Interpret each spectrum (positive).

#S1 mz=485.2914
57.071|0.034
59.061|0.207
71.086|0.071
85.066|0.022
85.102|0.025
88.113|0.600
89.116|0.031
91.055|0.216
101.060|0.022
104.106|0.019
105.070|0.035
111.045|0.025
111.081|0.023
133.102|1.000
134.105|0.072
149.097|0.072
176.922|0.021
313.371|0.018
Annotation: Tentatively CCCc1ccc(C2OC(C(O)CO)C3OC(c4ccc(CCC)cc4)OC(CCC)C3O2)cc1 (C29H40O6, [M+H]+). RT 3.8 min.
Candidates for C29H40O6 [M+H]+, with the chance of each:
  CCCc1ccc(C2OC(C(O)CO)C3OC(c4ccc(CCC)cc4)OC(CCC)C3O2)cc1 (68%)
  none of these (32%)
Peak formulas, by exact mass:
  71.086 = C5H11+
  91.055 = C7H7+
  133.102 = C10H13+
  149.097 = C10H13O+

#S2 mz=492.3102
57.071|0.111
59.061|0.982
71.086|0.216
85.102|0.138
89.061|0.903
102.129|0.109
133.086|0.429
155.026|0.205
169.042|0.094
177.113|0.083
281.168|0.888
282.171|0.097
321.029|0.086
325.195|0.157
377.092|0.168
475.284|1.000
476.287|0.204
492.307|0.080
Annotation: Ion formula probably C25H47ClNO6+. RT 3.8 min.
Candidates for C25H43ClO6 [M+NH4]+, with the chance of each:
  CCCCCCCCCc1ccc(OCCOCCOCCOCCOCCO)c(Cl)c1 (in silico) (7%)
  CCCCCCC(C)(C)c1ccc(OCCOCCOCCOCCOCCO)c(Cl)c1 (in silico) (5%)
  none of these (88%)
Peak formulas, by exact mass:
  57.071 = C4H9+
  71.086 = C5H11+
  85.102 = C6H13+
  155.026 = C8H8ClO+
  169.042 = C9H10ClO+
  475.284 = C25H44ClO6+ loss of NH3
  492.307 = precursor

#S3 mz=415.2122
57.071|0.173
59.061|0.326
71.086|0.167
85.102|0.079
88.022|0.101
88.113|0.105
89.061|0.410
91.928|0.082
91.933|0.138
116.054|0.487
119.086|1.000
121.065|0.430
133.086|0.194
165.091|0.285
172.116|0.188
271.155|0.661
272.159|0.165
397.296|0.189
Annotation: Ion formula probably C24H31O6+. RT 3.8 min.
Candidates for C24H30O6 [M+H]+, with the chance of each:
  Dimethyldibenzylidene sorbitol, Cc1ccc(C2OC3COC(c4ccc(C)c(C)c4)OC3C(C(O)CO)O2)cc1C (33%)
  none of these (67%)
Peak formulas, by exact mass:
  57.071 = C4H9+
  71.086 = C5H11+
  85.102 = C6H13+
  119.086 = C9H11+
  121.065 = C8H9O+
  165.091 = C10H13O2+
  271.155 = C14H23O5+

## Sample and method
Source: Homo sapiens
Instrument: Q-Exactive
Preparation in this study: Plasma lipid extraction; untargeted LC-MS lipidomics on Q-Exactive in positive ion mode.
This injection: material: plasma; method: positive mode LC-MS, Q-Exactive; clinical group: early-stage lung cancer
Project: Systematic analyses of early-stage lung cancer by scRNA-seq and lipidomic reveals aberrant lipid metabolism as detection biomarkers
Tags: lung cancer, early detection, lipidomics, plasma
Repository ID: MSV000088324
